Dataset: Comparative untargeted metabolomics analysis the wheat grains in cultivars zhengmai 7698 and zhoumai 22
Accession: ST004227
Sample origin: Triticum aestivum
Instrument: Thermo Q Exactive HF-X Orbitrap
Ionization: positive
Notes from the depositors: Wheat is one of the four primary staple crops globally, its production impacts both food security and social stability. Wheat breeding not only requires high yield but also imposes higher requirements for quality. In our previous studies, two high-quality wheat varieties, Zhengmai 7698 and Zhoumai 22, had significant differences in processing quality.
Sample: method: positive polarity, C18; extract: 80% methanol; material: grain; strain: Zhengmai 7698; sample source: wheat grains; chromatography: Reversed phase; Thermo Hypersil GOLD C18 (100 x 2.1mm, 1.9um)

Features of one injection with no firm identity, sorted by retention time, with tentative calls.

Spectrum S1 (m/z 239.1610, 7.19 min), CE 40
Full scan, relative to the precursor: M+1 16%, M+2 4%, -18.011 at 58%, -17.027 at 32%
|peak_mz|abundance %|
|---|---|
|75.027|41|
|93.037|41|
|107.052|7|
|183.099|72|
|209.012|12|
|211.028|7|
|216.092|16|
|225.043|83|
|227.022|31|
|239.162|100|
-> Reads as siloxane background ion. A better scan would help confirm this. Confidence 0.93.

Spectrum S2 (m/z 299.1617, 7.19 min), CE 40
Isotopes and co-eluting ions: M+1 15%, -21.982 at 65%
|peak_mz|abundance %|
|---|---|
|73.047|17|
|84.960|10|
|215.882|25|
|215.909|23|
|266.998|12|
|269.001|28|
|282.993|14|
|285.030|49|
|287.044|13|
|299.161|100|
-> Formula: undetermined. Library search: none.

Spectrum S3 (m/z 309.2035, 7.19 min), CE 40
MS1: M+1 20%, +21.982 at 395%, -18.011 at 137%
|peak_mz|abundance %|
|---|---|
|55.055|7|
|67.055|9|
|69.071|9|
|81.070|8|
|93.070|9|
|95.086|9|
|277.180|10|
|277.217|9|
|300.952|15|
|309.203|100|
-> Tentative composition C16H30NaO4+. This spectrum alone may not be enough to confirm it. Confidence 0.82.
Peaks:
  55.055 C4H7+
  67.055 C5H7+
  69.071 C5H9+
  81.070 C6H9+
  93.070 C7H9+
  95.086 C7H11+
  309.203 C16H30NaO4+ precursor
Ranked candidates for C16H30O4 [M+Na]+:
  2,2,4-Trimethyl-1,3-pentadienol diisobutyrate, CC(C)C(=O)OCC(C)(C)C(OC(=O)C(C)C)C(C)C (0.43)
  (3-butanoyloxy-2,2,4-trimethylpentyl) butanoate, CCCC(=O)OCC(C)(C)C(OC(=O)CCC)C(C)C (0.04)
  2,4,4-trimethylpentane-1,3-diyl bis(2-methylpropanoate), CC(C)C(=O)OCC(C)C(OC(=O)C(C)C)C(C)(C)C (0.04)
  other (0.49)

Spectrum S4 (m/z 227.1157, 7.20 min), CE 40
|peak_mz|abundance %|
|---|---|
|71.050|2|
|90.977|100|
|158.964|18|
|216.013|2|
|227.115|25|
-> Composition C12H16N2NaO+; not identified further. This ion alone may not settle the call. Much of the strong signal is not assigned to this ion. The spectrum may be mixed.

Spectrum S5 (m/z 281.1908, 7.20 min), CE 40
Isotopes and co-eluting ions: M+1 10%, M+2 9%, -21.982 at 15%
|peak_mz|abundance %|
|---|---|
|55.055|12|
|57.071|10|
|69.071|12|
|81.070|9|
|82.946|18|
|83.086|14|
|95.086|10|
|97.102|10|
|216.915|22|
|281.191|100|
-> Low-mass fragments fit 97.102 C7H13+, 95.086 C7H11+, 83.086 C6H11+, 81.070 C6H9+, 69.071 C5H9+, 57.071 C4H9+, 55.055 C4H7+. Formula: undetermined. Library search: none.

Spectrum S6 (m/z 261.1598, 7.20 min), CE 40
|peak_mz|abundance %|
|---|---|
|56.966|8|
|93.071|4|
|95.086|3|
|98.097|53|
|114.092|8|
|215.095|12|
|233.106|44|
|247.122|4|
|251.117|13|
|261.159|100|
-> Tentative composition C15H21N2O2+. Confidence 0.80. The spectrum may be mixed.
Peaks:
  93.071 C7H9+ (C8H12N2O2 lost)
  95.086 C7H11+ (C8H10N2O2 lost)
  98.097 C6H12N+ (C9H9NO2 lost)
  114.092 C6H12NO+ (C9H9NO lost)
  215.095 C13H13NO2+•
  261.159 C15H21N2O2+ precursor

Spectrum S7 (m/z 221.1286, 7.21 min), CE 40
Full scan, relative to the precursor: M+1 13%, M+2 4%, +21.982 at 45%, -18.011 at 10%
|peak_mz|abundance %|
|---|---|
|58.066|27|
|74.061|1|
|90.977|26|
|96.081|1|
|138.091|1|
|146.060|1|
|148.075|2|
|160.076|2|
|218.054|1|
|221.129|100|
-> [M+H]+ of C12H16N2O2; best candidate, uncertain: O=c1cccc2n1CC1CC2CN(CO)C1. Confidence 0.52.
Peaks:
  58.066 C3H8N+ (C9H9NO2 lost)
  74.061 C3H8NO+ (C9H9NO lost)
  138.091 C8H12NO+ (C4H5NO lost)
  148.075 C9H10NO+ (C3H7NO lost)
  160.076 C10H10NO+ (C2H7NO lost)
  221.129 C12H17N2O2+ precursor
Ranked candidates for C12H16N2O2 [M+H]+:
  O=c1cccc2n1CC1CC2CN(CO)C1 (0.52)
  CN1CC2CC(C1)C(O)n1c2cccc1=O (0.06)
  other (0.42)

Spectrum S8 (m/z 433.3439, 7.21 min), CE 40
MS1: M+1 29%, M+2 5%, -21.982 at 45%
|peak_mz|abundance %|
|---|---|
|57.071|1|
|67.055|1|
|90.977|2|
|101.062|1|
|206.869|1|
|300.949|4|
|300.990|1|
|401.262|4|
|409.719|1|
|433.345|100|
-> Tentative composition C29H46NaO+. This ion alone may not settle the call.
